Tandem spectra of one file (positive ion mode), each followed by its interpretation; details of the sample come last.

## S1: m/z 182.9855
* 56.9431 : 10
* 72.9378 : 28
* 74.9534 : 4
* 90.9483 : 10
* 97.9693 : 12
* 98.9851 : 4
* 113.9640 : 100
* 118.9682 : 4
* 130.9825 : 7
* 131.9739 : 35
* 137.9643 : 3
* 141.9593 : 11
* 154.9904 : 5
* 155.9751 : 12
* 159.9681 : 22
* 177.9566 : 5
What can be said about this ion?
Reads as inorganic or metal-containing ion. RT 4.9 min.

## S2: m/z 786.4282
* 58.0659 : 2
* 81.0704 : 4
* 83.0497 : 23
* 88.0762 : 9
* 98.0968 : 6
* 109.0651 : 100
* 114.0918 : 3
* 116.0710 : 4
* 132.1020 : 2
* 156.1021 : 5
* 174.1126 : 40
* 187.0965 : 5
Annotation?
Likely formula C39H63NO15 ([M+H]+, ion C39H64NO15+). Likely class: Carboxylic acids and derivatives. RT 5.3 min.
Chance of each structure for C39H63NO15 [M+H]+: Leucomycin A8, COC1C(OC(C)=O)CC(=O)OC(C)CC=CC=CC(O)C(C)CC(CC=O)C1OC1OC(C)C(OC2CC(C)(O)C(OC(C)=O)C(C)O2)C(N(C)C)C1O: 0.30 | COC1C(O)CC(=O)OC(C)CC=CC=CC(OC(C)=O)C(C)CC(CC=O)C1OC1OC(C)C(OC2CC(C)(O)C(OC(C)=O)C(C)O2)C(N(C)C)C1O: 0.06 | other: 0.64
Fragment ions: 83.0497: C5H7O+ | 88.0762: C4H10NO+ | 98.0968: C6H12N+ | 109.0651: C7H9O+ | 116.0710: C5H10NO2+ | 156.1021: C8H14NO2+ | 174.1126: C8H16NO3+ | 187.0965: C9H15O4+

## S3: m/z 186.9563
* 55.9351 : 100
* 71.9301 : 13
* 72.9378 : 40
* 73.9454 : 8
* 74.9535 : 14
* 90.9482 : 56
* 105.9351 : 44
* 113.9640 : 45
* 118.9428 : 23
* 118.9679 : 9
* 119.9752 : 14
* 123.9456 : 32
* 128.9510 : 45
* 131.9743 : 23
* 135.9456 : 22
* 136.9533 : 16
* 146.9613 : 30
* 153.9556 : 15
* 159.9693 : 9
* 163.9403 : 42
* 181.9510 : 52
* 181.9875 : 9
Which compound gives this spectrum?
Reads as inorganic or metal-containing ion. RT 5.2 min.

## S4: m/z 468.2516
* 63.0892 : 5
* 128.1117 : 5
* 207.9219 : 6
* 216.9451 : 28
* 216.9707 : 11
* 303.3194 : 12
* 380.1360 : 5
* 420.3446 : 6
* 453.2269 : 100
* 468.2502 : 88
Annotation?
Likely formula C29H35NO3 ([M+Na]+, ion C29H35NNaO3+). Another ion of the same compound would help confirm this. RT 5.3 min.
Fragment ions: 453.2269: C28H32NNaO3+• | 468.2502: precursor

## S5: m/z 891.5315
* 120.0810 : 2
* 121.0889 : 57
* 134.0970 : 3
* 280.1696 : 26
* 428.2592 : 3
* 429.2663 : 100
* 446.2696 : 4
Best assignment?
Tentative composition C58H71N2O6+. Another ion of the same compound would help confirm this. RT 5.3 min.
Fragment ions: 121.0889: C8H11N+• | 280.1696: C19H22NO+ | 429.2663: C29H35NO2+• | 446.2696: C29H36NO3+

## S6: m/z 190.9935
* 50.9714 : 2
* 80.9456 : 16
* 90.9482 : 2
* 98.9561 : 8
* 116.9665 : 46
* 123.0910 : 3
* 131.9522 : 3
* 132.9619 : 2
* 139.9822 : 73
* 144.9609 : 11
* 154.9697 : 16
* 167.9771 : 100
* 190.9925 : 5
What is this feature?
Reads as inorganic or metal-containing ion. RT 5.2 min.

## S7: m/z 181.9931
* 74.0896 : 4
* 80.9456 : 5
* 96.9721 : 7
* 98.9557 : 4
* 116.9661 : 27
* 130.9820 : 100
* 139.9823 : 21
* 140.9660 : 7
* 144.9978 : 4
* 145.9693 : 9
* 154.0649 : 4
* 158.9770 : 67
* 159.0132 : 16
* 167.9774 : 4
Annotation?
Reads as inorganic or metal-containing ion. RT 5.2 min.

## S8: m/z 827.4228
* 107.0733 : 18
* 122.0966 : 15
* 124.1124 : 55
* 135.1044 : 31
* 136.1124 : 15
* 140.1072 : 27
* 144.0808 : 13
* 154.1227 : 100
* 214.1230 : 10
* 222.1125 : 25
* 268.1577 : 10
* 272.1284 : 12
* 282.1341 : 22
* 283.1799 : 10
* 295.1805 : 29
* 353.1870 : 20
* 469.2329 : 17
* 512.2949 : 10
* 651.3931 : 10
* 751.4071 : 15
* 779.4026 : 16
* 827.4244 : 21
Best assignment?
Likely formula C46H58N4O10 ([M+H]+, ion C46H59N4O10+). RT 5.2 min.
Chance of each structure for C46H58N4O10 [M+H]+: CCC1(O)CC2CN(CCc3c([nH]c4ccccc34)C(C(=O)OC)(c3cc4c(cc3OC)N(C)C3C(O)(C(=O)OC)C(OC(C)=O)C5(CC)C=CC[N+]6([O-])CCC43C56)C2)C1: 0.10 | CCC1(O)CC2CC(C(=O)OC)(c3cc4c(cc3OC)N(C)C3C(O)(C(=O)OC)C(OC(C)=O)C5(CC)C=CCN6CCC43C65)c3[nH]c4ccccc4c3CC[N+]([O-])(C2)C1: 0.07 | CCC1(O)CC2CN(CCc3c([nH]c4ccccc34)C(C(=O)OC)(c3cc4c(cc3OC)N(C)C3C(O)(C(=O)OC)C(OC(=O)CO)C5(CC)C=CCN6CCC43C65)C2)C1: 0.07 | other: 0.76
Fragment ions: 107.0733: C7H9N+• | 122.0966: C8H12N+ | 124.1124: C8H14N+ | 135.1044: C9H13N+• | 136.1124: C9H14N+ | 140.1072: C8H14NO+ | 144.0808: C10H10N+ | 154.1227: C9H16NO+ | 214.1230: C14H16NO+ | 222.1125: C12H16NO3+ | 272.1284: C16H18NO3+ | 282.1341: C14H20NO5+ | 283.1799: C18H23N2O+ | 295.1805: C19H23N2O+ | 353.1870: C21H25N2O3+ | 469.2329: C26H33N2O6+ | 512.2949: C37H38NO+ | 751.4071: C44H55N4O7+ | 779.4026: C45H55N4O8+ | 827.4244: precursor

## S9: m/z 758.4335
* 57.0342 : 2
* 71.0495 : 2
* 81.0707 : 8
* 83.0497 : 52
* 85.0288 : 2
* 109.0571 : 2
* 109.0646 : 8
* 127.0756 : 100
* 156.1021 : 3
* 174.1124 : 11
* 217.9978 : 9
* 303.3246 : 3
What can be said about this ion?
Tentatively CCC(=O)OC1C=CC=CCC(C)OC(=O)CC(O)C(OC)C(OC2OC(C)C(OC3CC(C)(O)C(O)C(C)O3)C(N(C)C)C2O)C(CC=O)CC1C or a related isomer (C38H63NO14, [M+H]+). RT 4.9 min.
Chance of each structure for C38H63NO14 [M+H]+: Leucomycin A7, CCC(=O)OC1C(C)OC(OC2C(C)OC(OC3C(CC=O)CC(C)C(O)C=CC=CCC(C)OC(=O)CC(O)C3OC)C(O)C2N(C)C)CC1(C)O: 0.16 | CCC(=O)OC1C=CC=CCC(C)OC(=O)CC(O)C(OC)C(OC2OC(C)C(OC3CC(C)(O)C(O)C(C)O3)C(N(C)C)C2O)C(CC=O)CC1C: 0.03 | other: 0.81
Fragment ions: 81.0707: C6H9+ | 83.0497: C5H7O+ | 109.0646: C7H9O+ | 127.0756: C7H11O2+ | 174.1124: C8H16NO3+

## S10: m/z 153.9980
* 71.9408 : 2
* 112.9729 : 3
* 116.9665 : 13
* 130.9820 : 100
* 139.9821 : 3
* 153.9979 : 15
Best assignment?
Reads as inorganic or metal-containing ion. RT 5.3 min.

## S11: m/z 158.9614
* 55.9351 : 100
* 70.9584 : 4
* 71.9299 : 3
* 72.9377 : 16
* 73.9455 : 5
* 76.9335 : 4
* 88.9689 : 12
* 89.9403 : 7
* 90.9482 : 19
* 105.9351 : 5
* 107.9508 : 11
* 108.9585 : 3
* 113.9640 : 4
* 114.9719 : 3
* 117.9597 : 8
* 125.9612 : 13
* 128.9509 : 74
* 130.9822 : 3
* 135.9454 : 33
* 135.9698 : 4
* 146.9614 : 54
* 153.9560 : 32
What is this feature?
Reads as inorganic or metal-containing ion. RT 5.2 min.

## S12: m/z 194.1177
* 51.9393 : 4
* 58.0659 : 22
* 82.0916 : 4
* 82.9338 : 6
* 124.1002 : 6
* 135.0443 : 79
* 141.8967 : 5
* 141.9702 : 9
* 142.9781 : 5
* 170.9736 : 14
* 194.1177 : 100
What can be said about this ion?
Tentative composition C11H16NO2+. This spectrum alone may not be enough to confirm it. RT 5.0 min.
Chance of each structure for C11H15NO2 [M+H]+: Butyl 4-aminobenzoate, CCCCOC(=O)c1ccc(N)cc1: 0.19 | other: 0.81
Fragment ions: 58.0659: C3H8N+ | 135.0443: C8H7O2+ | 194.1177: precursor

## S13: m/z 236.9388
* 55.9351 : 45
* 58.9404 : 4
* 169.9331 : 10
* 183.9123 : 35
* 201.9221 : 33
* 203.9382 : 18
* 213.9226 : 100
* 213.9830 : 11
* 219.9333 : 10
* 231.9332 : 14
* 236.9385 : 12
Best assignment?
Reads as inorganic or metal-containing ion. RT 5.3 min.

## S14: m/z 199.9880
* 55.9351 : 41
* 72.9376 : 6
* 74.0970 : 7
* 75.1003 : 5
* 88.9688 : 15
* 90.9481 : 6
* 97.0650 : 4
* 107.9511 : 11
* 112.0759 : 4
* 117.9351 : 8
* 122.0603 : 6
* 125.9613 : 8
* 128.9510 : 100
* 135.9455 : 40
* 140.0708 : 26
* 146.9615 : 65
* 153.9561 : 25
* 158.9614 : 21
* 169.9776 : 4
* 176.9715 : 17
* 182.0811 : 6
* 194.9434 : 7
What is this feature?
Reads as inorganic or metal-containing ion. RT 5.1 min.

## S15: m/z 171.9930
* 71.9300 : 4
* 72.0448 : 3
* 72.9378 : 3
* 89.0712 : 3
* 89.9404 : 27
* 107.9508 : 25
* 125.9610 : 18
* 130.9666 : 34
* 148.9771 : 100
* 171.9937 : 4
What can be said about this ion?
Reads as inorganic or metal-containing ion. RT 5.2 min.

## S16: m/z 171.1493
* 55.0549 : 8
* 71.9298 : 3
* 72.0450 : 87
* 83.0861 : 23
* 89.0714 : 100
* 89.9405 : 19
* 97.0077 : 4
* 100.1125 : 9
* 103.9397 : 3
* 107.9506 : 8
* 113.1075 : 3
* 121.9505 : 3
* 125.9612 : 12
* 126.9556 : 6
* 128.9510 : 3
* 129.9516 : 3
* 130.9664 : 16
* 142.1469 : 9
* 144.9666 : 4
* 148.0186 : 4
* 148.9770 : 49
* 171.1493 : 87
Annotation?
Likely formula C9H18N2O ([M+H]+, ion C9H19N2O+). RT 5.1 min.
Chance of each structure for C9H18N2O [M+H]+: 3-Cyclohexyl-1,1-dimethylurea, CN(C)C(=O)NC1CCCCC1: 0.49 | other: 0.51
Fragment ions: 55.0549: C4H7+ | 72.0450: C3H6NO+ | 83.0861: C6H11+ | 89.0714: C3H9N2O+ | 100.1125: C6H14N+ | 171.1493: precursor

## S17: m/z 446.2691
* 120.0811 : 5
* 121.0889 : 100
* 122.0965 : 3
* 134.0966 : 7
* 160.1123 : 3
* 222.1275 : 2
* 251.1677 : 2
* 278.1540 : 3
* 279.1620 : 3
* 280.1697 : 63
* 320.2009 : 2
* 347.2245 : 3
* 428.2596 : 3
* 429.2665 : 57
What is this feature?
Tentatively CN(C)c1ccc(C2CC3(C)C(CCC3(O)C#CCO)C3CCC4=CC(=O)CCC4=C23)cc1 or a related isomer (C29H35NO3, [M+H]+). RT 5.3 min.
Chance of each structure for C29H35NO3 [M+H]+: CN(C)c1ccc(C2CC3(C)C(CCC3(O)C#CCO)C3CCC4=CC(=O)CCC4=C23)cc1: 0.16 | CC#CC1(O)CCC2C3CCC4=CC(=O)CCC4=C3C(c3ccc([N+](C)(C)[O-])cc3)CC21C: 0.13 | CC#CC1(O)CCC2C3CCC4=CC(=O)CCC4=C3C(c3ccc(N(C)C)cc3)OCC21C: 0.05 | CC#CC1(O)OCCC2C3CCC4=CC(=O)CCC4=C3C(c3ccc(N(C)C)cc3)CC21C: 0.03 | CN(C)c1ccc(C2CC3(C)C(CCC34CCC(=O)O4)C3CCC4=CC(=O)CCC4=C23)cc1: 0.03 | other: 0.60
Fragment ions: 120.0811: C8H10N+ | 121.0889: C8H11N+• | 134.0966: C9H12N+ | 280.1697: C19H22NO+ | 429.2665: C29H35NO2+•

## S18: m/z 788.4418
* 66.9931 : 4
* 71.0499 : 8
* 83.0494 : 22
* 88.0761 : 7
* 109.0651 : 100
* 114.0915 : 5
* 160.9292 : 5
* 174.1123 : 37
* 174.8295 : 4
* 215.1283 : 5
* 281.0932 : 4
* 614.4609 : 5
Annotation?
Tentatively CCCC(=O)OC1C(C)OC(OC2C(C)OC(OC3C(CC=O)CC(C)C(O)C=CCC(C)OC(=O)CC(OC(C)=O)C3OC)C(O)C2N(C)C)CC1(C)O or a related isomer (C39H65NO15, [M+H]+). RT 5.2 min.
Fragment ions: 71.0499: C4H7O+ | 83.0494: C5H7O+ | 88.0761: C4H10NO+ | 109.0651: C7H9O+ | 114.0915: C6H12NO+ | 174.1123: C8H16NO3+ | 215.1283: C11H19O4+

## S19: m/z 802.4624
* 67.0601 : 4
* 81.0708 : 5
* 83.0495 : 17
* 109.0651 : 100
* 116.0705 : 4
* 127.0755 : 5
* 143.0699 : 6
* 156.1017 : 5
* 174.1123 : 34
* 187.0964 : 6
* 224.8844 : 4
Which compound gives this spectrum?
Tentatively COC1C(OC(C)=O)CC(=O)OC(C)CC=CC(O)C(C)CC(CC=O)C1OC1OC(C)C(OC2CC(C)(O)C(OC(=O)CC(C)C)C(C)O2)C(N(C)C)C1O or a related isomer (C40H67NO15, [M+H]+). RT 5.3 min.
Chance of each structure for C40H67NO15 [M+H]+: COC1C(OC(C)=O)CC(=O)OC(C)CC=CC(O)C(C)CC(CC=O)C1OC1OC(C)C(OC2CC(C)(O)C(OC(=O)CC(C)C)C(C)O2)C(N(C)C)C1O: 0.14 | CCC(=O)OC1CC(=O)OC(C)CC=CC=CC(O)C(C)CC(CCO)C(OC2OC(C)C(OC3CC(C)(O)C(OC(C)=O)C(C)O3)C(N(C)C)C2O)C1OC (in silico): 0.11 | other: 0.75
Fragment ions: 81.0708: C6H9+ | 83.0495: C5H7O+ | 109.0651: C7H9O+ | 116.0705: C5H10NO2+ | 127.0755: C7H11O2+ | 143.0699: C7H11O3+ | 156.1017: C8H14NO2+ | 174.1123: C8H16NO3+ | 187.0964: C9H15O4+

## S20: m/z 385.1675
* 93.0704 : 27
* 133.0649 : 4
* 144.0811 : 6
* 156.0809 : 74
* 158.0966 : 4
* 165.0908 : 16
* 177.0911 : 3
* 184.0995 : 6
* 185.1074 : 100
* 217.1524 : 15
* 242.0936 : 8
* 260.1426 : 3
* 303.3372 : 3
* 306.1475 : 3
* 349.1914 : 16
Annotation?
Tentative composition C22H26ClN2O2+. RT 5.1 min.
Fragment ions: 93.0704: C7H9+ | 144.0811: C10H10N+ | 156.0809: C11H10N+ | 158.0966: C11H12N+ | 165.0908: C10H13O2+ | 185.1074: C12H13N2+ | 349.1914: C22H25N2O2+

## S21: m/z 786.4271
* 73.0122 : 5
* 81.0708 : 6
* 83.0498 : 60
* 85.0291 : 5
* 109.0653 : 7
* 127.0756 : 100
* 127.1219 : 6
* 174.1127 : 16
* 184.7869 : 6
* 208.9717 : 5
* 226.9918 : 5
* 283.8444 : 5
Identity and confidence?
Tentatively Leucomycin A8, COC1C(OC(C)=O)CC(=O)OC(C)CC=CC=CC(O)C(C)CC(CC=O)C1OC1OC(C)C(OC2CC(C)(O)C(OC(C)=O)C(C)O2)C(N(C)C)C1O or a related isomer (C39H63NO15, [M+H]+). RT 5.0 min.
Chance of each structure for C39H63NO15 [M+H]+: Leucomycin A8, COC1C(OC(C)=O)CC(=O)OC(C)CC=CC=CC(O)C(C)CC(CC=O)C1OC1OC(C)C(OC2CC(C)(O)C(OC(C)=O)C(C)O2)C(N(C)C)C1O: 0.09 | COC1C(OC(C)=O)CC(=O)OC(C)CC=CC=CC(O)C(C)CC(CC=O)C1OC1OC(C)C(OC2CC(C)(OC(C)=O)C(O)C(C)O2)C(N(C)C)C1O: 0.05 | COC1C(OC(C)=O)CC(=O)OC(C)CC=CC=CC(OC(C)=O)C(C)CC(CC=O)C1OC1OC(C)C(OC2CC(C)(O)C(O)C(C)O2)C(N(C)C)C1O: 0.03 | COC1C(O)CC(=O)OC(C)CC=CC=CC(OC(C)=O)C(C)CC(CC=O)C1OC1OC(C)C(OC2CC(C)(O)C(OC(C)=O)C(C)O2)C(N(C)C)C1O: 0.03 | other: 0.80
Fragment ions: 81.0708: C6H9+ | 83.0498: C5H7O+ | 85.0291: C4H5O2+ | 109.0653: C7H9O+ | 127.0756: C7H11O2+ | 174.1127: C8H16NO3+

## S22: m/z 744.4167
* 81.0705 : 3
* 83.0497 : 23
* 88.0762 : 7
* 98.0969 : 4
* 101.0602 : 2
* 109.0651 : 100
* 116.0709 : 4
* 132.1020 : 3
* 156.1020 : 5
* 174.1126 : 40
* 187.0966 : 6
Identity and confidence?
[M+H]+ of C37H61NO14; best candidate, uncertain: Leucomycin A9, COC1C(O)CC(=O)OC(C)CC=CC=CC(O)C(C)CC(CC=O)C1OC1OC(C)C(OC2CC(C)(O)C(OC(C)=O)C(C)O2)C(N(C)C)C1O. RT 5.1 min.
Chance of each structure for C37H61NO14 [M+H]+: Leucomycin A9, COC1C(O)CC(=O)OC(C)CC=CC=CC(O)C(C)CC(CC=O)C1OC1OC(C)C(OC2CC(C)(O)C(OC(C)=O)C(C)O2)C(N(C)C)C1O: 0.69 | COC1C(OC(C)=O)CC(=O)OC(C)CC=CC=CC(O)C(C)CC(CC=O)C1OC1OC(C)C(OC2CC(C)(O)C(O)C(C)O2)C(N(C)C)C1O: 0.04 | other: 0.27
Fragment ions: 83.0497: C5H7O+ | 88.0762: C4H10NO+ | 109.0651: C7H9O+ | 116.0709: C5H10NO2+ | 156.1020: C8H14NO2+ | 174.1126: C8H16NO3+ | 187.0966: C9H15O4+

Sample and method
Acquired on: Q Exactive HF
Preparation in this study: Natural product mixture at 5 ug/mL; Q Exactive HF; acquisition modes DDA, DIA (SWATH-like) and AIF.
This injection: method: data-dependent acquisition (DDA), Q Exactive HF; material: mixture of natural product standards; run type: standard; dose: 5 ug/mL
Dataset: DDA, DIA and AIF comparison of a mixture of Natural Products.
Tags: DDA MS/MS, DIA, AIF, Natural Products
